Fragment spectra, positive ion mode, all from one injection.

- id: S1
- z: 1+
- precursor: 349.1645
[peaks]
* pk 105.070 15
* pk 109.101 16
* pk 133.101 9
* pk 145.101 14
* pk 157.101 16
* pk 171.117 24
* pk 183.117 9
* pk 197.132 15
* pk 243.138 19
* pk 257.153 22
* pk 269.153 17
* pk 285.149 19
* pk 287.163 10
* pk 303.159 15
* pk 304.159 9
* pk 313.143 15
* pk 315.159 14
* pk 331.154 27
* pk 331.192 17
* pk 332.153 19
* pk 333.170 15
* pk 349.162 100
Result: Ion C19H25O6+, likely [M+H]+ of C19H24O6; structure open. Confidence 0.84. Retention time: 6.6 min.
Peaks:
m/z 105.070 C8H9+
m/z 109.101 C8H13+
m/z 133.101 C10H13+
m/z 145.101 C11H13+
m/z 157.101 C12H13+
m/z 171.117 C13H15+
m/z 183.117 C14H15+
m/z 197.132 C15H17+
m/z 243.138 C16H19O2+
m/z 257.153 C17H21O2+ (loss of C2H4O4)
m/z 269.153 C18H21O2+ (loss of CH4O4)
m/z 285.149 C18H21O3+ (loss of CH2O2 + H2O)
m/z 287.163 C18H23O3+ (loss of CH2O3)
m/z 303.159 C18H23O4+ (loss of CH2O2)
m/z 313.143 C19H21O4+ (loss of 2 H2O)
m/z 331.154 C19H23O5+ (loss of H2O)
m/z 349.162 C19H25O6+ (precursor)

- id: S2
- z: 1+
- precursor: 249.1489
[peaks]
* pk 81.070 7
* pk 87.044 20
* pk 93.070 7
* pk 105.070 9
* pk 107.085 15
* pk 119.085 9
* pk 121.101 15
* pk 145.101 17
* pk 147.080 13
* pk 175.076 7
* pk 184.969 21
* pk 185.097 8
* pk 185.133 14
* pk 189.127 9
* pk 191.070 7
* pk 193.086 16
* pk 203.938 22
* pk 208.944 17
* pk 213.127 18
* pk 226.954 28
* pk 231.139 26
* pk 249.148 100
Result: Ion C15H21O3+, likely [M+H]+ of C15H20O3; structure open. Confidence 0.94. Retention time: 6.7 min.
Peaks:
m/z 81.070 C6H9+
m/z 87.044 C4H7O2+
m/z 93.070 C7H9+
m/z 105.070 C8H9+
m/z 107.085 C8H11+
m/z 119.085 C9H11+
m/z 121.101 C9H13+
m/z 145.101 C11H13+
m/z 147.080 C10H11O+
m/z 175.076 C11H11O2+ (loss of C4H10O)
m/z 185.097 C13H13O+ (loss of C2H8O2)
m/z 185.133 C14H17+ (loss of CH2O2 + H2O)
m/z 189.127 C13H17O+ (loss of C2H4O2)
m/z 191.070 C11H11O3+ (loss of C4H10)
m/z 193.086 C11H13O3+ (loss of C4H8)
m/z 213.127 C15H17O+ (loss of 2 H2O)
m/z 231.139 C15H19O2+ (loss of H2O)
m/z 249.148 C15H21O3+ (precursor)

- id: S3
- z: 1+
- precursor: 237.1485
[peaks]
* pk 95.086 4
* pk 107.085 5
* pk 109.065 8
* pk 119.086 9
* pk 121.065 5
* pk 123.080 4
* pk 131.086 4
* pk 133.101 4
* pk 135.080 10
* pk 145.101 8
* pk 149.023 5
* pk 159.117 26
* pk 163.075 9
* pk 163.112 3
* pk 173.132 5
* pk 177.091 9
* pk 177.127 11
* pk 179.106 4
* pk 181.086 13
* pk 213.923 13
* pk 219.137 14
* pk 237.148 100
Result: Ion C14H21O3+, likely [M+H]+ of C14H20O3; structure open. Confidence 0.86. Retention time: 6.6 min.
Peaks:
m/z 95.086 C7H11+
m/z 107.085 C8H11+
m/z 109.065 C7H9O+
m/z 119.086 C9H11+
m/z 121.065 C8H9O+
m/z 123.080 C8H11O+
m/z 131.086 C10H11+
m/z 133.101 C10H13+
m/z 135.080 C9H11O+
m/z 145.101 C11H13+ (loss of C3H8O3)
m/z 159.117 C12H15+ (loss of C2H6O3)
m/z 163.075 C10H11O2+ (loss of C4H10O)
m/z 163.112 C11H15O+ (loss of C3H6O2)
m/z 173.132 C13H17+ (loss of CH2O2 + H2O)
m/z 177.091 C11H13O2+ (loss of C3H8O)
m/z 177.127 C12H17O+ (loss of C2H4O2)
m/z 179.106 C11H15O2+ (loss of C3H6O)
m/z 181.086 C10H13O3+ (loss of C4H8)
m/z 219.137 C14H19O2+ (loss of H2O)
m/z 237.148 C14H21O3+ (precursor)

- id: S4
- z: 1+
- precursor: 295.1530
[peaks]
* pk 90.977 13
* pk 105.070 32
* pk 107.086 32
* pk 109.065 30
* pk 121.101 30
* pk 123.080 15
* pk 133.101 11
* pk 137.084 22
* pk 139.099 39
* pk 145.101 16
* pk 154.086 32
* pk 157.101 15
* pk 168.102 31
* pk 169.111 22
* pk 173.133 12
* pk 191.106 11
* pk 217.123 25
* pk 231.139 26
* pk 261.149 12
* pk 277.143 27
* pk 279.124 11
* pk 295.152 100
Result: Ion C16H23O5+, likely [M+H]+ of C16H22O5; structure open. Confidence 0.84. Retention time: 6.7 min.
Peaks:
m/z 105.070 C8H9+
m/z 107.086 C8H11+
m/z 109.065 C7H9O+
m/z 121.101 C9H13+
m/z 123.080 C8H11O+
m/z 133.101 C10H13+
m/z 145.101 C11H13+
m/z 157.101 C12H13+
m/z 173.133 C13H17+
m/z 191.106 C12H15O2+
m/z 217.123 C14H17O2+ (loss of C2H6O3)
m/z 231.139 C15H19O2+ (loss of CH2O2 + H2O)
m/z 277.143 C16H21O4+ (loss of H2O)
m/z 279.124 C15H19O5+ (loss of CH4)
m/z 295.152 C16H23O5+ (precursor)

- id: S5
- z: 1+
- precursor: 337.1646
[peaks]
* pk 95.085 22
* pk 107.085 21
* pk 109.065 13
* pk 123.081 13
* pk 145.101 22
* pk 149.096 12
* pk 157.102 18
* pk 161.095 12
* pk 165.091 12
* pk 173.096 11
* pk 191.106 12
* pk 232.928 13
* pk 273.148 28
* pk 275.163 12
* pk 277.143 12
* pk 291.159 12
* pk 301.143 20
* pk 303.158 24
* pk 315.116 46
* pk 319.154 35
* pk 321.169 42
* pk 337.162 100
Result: Ion C18H25O6+, likely [M+H]+ of C18H24O6; structure open. Confidence 0.83. Retention time: 6.6 min.
Peaks:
m/z 95.085 C7H11+
m/z 107.085 C8H11+
m/z 109.065 C7H9O+
m/z 123.081 C8H11O+
m/z 145.101 C11H13+
m/z 149.096 C10H13O+
m/z 157.102 C12H13+
m/z 161.095 C11H13O+
m/z 165.091 C10H13O2+
m/z 173.096 C12H13O+
m/z 191.106 C12H15O2+
m/z 273.148 C17H21O3+ (loss of CH2O2 + H2O)
m/z 275.163 C17H23O3+ (loss of CH2O3)
m/z 277.143 C16H21O4+ (loss of C2H4O2)
m/z 291.159 C17H23O4+ (loss of CH2O2)
m/z 301.143 C18H21O4+ (loss of 2 H2O)
m/z 319.154 C18H23O5+ (loss of H2O)
m/z 337.162 C18H25O6+ (precursor)

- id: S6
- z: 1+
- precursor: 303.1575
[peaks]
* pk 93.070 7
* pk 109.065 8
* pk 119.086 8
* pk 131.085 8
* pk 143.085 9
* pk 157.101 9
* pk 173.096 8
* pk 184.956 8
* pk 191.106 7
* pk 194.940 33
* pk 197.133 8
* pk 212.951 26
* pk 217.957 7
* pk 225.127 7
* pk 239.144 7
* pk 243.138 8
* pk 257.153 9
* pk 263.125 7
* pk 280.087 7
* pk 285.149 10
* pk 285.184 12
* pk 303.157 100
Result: Tentative composition C18H23O4+. A better scan would help confirm this. Confidence 0.89. Retention time: 6.5 min.
Peaks:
m/z 93.070 C7H9+
m/z 109.065 C7H9O+
m/z 119.086 C9H11+
m/z 131.085 C10H11+
m/z 143.085 C11H11+
m/z 157.101 C12H13+
m/z 173.096 C12H13O+
m/z 191.106 C12H15O2+
m/z 197.133 C15H17+
m/z 225.127 C16H17O+ (loss of C2H6O3)
m/z 239.144 C17H19O+ (loss of CH2O2 + H2O)
m/z 243.138 C16H19O2+ (loss of C2H4O2)
m/z 257.153 C17H21O2+ (loss of CH2O2)
m/z 285.149 C18H21O3+ (loss of H2O)
m/z 303.157 C18H23O4+ (precursor)

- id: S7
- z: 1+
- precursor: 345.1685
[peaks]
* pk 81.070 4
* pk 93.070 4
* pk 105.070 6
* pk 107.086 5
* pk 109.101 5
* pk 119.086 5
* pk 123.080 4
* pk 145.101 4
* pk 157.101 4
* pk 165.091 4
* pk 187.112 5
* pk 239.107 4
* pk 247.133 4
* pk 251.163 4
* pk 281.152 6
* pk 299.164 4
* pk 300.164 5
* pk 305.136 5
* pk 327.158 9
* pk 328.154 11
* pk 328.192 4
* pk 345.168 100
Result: Tentative composition C20H25O5+. Confidence 0.90. Retention time: 6.5 min.
Peaks:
m/z 81.070 C6H9+
m/z 93.070 C7H9+
m/z 105.070 C8H9+
m/z 107.086 C8H11+
m/z 109.101 C8H13+
m/z 119.086 C9H11+
m/z 123.080 C8H11O+
m/z 145.101 C11H13+
m/z 157.101 C12H13+
m/z 165.091 C10H13O2+
m/z 187.112 C13H15O+
m/z 239.107 C16H15O2+
m/z 247.133 C15H19O3+ (loss of C5H6O2)
m/z 281.152 C19H21O2+ (loss of CH2O2 + H2O)
m/z 299.164 C19H23O3+ (loss of CH2O2)
m/z 327.158 C20H23O4+ (loss of H2O)
m/z 345.168 C20H25O5+ (precursor)

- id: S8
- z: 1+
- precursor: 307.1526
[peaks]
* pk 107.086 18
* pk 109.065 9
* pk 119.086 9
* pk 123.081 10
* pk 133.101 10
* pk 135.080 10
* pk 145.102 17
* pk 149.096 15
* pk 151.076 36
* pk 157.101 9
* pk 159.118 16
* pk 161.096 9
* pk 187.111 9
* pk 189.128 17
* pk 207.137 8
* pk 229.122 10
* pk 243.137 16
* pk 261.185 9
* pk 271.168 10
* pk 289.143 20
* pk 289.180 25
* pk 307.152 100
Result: Tentative composition C15H24NaO5+. Confidence 0.72. Retention time: 6.6 min.
Peaks:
m/z 107.086 C8H11+
m/z 109.065 C7H9O+
m/z 119.086 C9H11+
m/z 123.081 C8H11O+
m/z 133.101 C10H13+
m/z 135.080 C9H11O+
m/z 145.102 C11H13+
m/z 149.096 C10H13O+
m/z 151.076 C9H11O2+
m/z 157.101 C12H13+
m/z 159.118 C12H15+
m/z 161.096 C11H13O+
m/z 187.111 C13H15O+
m/z 189.128 C13H17O+
m/z 229.122 C15H17O2+ (loss of H7NaO3)
m/z 243.137 C14H20NaO2+ (loss of CH2O2 + H2O)
m/z 289.143 C15H22NaO4+ (loss of H2O)
m/z 307.152 C15H24NaO5+ (precursor)

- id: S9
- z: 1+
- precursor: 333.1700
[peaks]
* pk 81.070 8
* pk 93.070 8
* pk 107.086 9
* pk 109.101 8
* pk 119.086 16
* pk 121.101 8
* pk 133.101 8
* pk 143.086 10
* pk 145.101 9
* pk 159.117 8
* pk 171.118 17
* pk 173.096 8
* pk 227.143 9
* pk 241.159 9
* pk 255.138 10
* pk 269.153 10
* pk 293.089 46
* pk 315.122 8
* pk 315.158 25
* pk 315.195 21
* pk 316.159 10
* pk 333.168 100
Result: Ion C19H25O5+, likely [M+H]+ of C19H24O5; structure open. Confidence 0.80. Retention time: 6.6 min.
Peaks:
m/z 81.070 C6H9+
m/z 93.070 C7H9+
m/z 107.086 C8H11+
m/z 109.101 C8H13+
m/z 119.086 C9H11+
m/z 121.101 C9H13+
m/z 133.101 C10H13+
m/z 143.086 C11H11+
m/z 145.101 C11H13+
m/z 159.117 C12H15+
m/z 171.118 C13H15+
m/z 173.096 C12H13O+
m/z 227.143 C16H19O+
m/z 241.159 C17H21O+ (loss of C2H4O4)
m/z 255.138 C17H19O2+ (loss of C2H6O3)
m/z 269.153 C18H21O2+ (loss of CH2O2 + H2O)
m/z 315.158 C19H23O4+ (loss of H2O)
m/z 333.168 C19H25O5+ (precursor)

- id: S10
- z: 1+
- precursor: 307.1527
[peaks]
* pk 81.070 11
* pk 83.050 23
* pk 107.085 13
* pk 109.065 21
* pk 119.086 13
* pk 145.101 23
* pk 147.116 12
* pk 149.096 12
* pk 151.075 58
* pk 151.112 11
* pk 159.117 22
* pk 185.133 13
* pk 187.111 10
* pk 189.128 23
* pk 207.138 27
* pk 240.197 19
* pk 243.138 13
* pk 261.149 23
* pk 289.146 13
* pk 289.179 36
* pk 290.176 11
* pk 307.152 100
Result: Ion C17H23O5+, likely [M+H]+ of C17H22O5; structure open. Confidence 0.75. Retention time: 6.7 min.
Peaks:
m/z 81.070 C6H9+
m/z 83.050 C5H7O+
m/z 107.085 C8H11+
m/z 109.065 C7H9O+
m/z 119.086 C9H11+
m/z 145.101 C11H13+
m/z 147.116 C11H15+
m/z 149.096 C10H13O+
m/z 151.075 C9H11O2+
m/z 151.112 C10H15O+
m/z 159.117 C12H15+
m/z 185.133 C14H17+
m/z 187.111 C13H15O+
m/z 189.128 C13H17O+
m/z 207.138 C13H19O2+
m/z 243.138 C16H19O2+ (loss of CH2O2 + H2O)
m/z 261.149 C16H21O3+ (loss of CH2O2)
m/z 289.146 C17H21O4+ (loss of H2O)
m/z 307.152 C17H23O5+ (precursor)
Ranked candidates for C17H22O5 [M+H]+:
Tenulin, CC1CC2OC(=O)C3(C)C2C(OC3(C)O)C2(C)C(=O)C=CC12 0.09
Arnicolide A, CC(=O)OC1C2C(CC(C)C3C=CC(=O)C31C)OC(=O)C2C 0.04
other 0.87

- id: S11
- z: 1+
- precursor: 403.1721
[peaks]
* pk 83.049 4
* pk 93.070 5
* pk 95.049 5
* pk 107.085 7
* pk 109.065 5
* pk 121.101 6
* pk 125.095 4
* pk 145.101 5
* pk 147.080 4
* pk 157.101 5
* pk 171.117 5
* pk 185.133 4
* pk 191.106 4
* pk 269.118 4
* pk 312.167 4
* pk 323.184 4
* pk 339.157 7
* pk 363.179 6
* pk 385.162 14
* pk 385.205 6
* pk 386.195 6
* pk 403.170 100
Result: Tentative composition C20H28NaO7+. Confidence 0.82. Retention time: 6.6 min.
Peaks:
m/z 83.049 C5H7O+
m/z 93.070 C7H9+
m/z 95.049 C6H7O+
m/z 107.085 C8H11+
m/z 109.065 C7H9O+
m/z 121.101 C9H13+
m/z 125.095 C8H13O+
m/z 145.101 C11H13+
m/z 147.080 C10H11O+
m/z 157.101 C12H13+
m/z 171.117 C13H15+
m/z 185.133 C14H17+
m/z 191.106 C12H15O2+
m/z 269.118 C17H17O3+
m/z 339.157 C19H24NaO4+ (loss of CH2O2 + H2O)
m/z 385.162 C20H26NaO6+ (loss of H2O)
m/z 403.170 C20H28NaO7+ (precursor)

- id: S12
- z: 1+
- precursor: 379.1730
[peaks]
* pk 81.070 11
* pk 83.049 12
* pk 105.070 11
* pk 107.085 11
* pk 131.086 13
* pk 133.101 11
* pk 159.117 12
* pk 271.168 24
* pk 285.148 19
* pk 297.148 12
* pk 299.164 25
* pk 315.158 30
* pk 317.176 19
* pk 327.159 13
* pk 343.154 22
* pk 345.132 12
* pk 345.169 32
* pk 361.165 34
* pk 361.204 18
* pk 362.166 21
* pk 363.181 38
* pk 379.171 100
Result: Probably not a sample metabolite as such: calcium adduct ion, CaC15H33NO5S+. Confidence 0.52. Retention time: 6.6 min.

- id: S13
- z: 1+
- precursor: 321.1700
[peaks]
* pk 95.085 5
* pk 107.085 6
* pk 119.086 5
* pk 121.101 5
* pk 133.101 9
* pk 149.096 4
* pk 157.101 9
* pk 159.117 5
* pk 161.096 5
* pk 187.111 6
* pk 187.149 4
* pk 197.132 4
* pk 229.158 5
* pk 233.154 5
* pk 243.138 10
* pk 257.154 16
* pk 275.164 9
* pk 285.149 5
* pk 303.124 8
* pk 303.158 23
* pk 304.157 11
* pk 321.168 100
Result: Ion C18H25O5+, likely [M+H]+ of C18H24O5; structure open. Confidence 0.72. Retention time: 6.5 min.
Peaks:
m/z 95.085 C7H11+
m/z 107.085 C8H11+
m/z 119.086 C9H11+
m/z 121.101 C9H13+
m/z 133.101 C10H13+
m/z 149.096 C10H13O+
m/z 157.101 C12H13+
m/z 159.117 C12H15+
m/z 161.096 C11H13O+
m/z 187.111 C13H15O+
m/z 187.149 C14H19+
m/z 197.132 C15H17+
m/z 229.158 C16H21O+ (loss of C2H4O4)
m/z 233.154 C15H21O2+ (loss of C3H4O3)
m/z 243.138 C16H19O2+ (loss of C2H6O3)
m/z 257.154 C17H21O2+ (loss of CH2O2 + H2O)
m/z 275.164 C17H23O3+ (loss of CH2O2)
m/z 285.149 C18H21O3+ (loss of 2 H2O)
m/z 303.158 C18H23O4+ (loss of H2O)
m/z 321.168 C18H25O5+ (precursor)

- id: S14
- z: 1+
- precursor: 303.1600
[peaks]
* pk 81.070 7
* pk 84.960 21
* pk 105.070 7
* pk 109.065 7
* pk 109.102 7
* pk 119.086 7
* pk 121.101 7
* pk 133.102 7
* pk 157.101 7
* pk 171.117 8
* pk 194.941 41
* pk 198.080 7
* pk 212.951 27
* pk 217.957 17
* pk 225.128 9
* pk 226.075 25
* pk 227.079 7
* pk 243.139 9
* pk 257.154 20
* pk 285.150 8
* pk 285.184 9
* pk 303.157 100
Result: Ion formula C18H23O4+; adduct and structure open. A better scan would help confirm this. Confidence 0.97. Retention time: 6.6 min.
Peaks:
m/z 81.070 C6H9+
m/z 105.070 C8H9+
m/z 109.065 C7H9O+
m/z 109.102 C8H13+
m/z 119.086 C9H11+
m/z 121.101 C9H13+
m/z 133.102 C10H13+
m/z 157.101 C12H13+
m/z 171.117 C13H15+
m/z 225.128 C16H17O+ (loss of C2H6O3)
m/z 243.139 C16H19O2+ (loss of C2H4O2)
m/z 257.154 C17H21O2+ (loss of CH2O2)
m/z 285.150 C18H21O3+ (loss of H2O)
m/z 303.157 C18H23O4+ (precursor)

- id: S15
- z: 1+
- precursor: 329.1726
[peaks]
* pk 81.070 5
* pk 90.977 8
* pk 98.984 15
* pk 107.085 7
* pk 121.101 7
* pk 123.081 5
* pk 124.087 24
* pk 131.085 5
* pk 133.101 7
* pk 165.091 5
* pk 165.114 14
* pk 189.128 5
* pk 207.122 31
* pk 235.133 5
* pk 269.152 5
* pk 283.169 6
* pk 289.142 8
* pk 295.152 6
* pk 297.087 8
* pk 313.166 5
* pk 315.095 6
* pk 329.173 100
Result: Tentative composition C18H26NaO4+. A better scan would help confirm this. Confidence 0.63. Retention time: 6.7 min.
Peaks:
m/z 81.070 C6H9+
m/z 107.085 C8H11+
m/z 121.101 C9H13+
m/z 123.081 C8H11O+
m/z 131.085 C10H11+
m/z 133.101 C10H13+
m/z 165.091 C10H13O2+
m/z 189.128 C13H17O+
m/z 235.133 C14H19O3+ (loss of C4H7NaO)
m/z 269.152 C16H22NaO2+ (loss of C2H4O2)
m/z 283.169 C17H24NaO2+ (loss of CH2O2)
m/z 329.173 C18H26NaO4+ (precursor)

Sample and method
Source given for the study: environmental samples
Instrument: Q Exactive
Preparation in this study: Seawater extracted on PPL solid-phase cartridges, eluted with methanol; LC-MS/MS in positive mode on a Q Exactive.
Material: seawater dissolved organic matter
Method: positive mode
Extract: PPL solid-phase extraction
Title: Marine DOM Hawaii K-Bay Survey
Keywords: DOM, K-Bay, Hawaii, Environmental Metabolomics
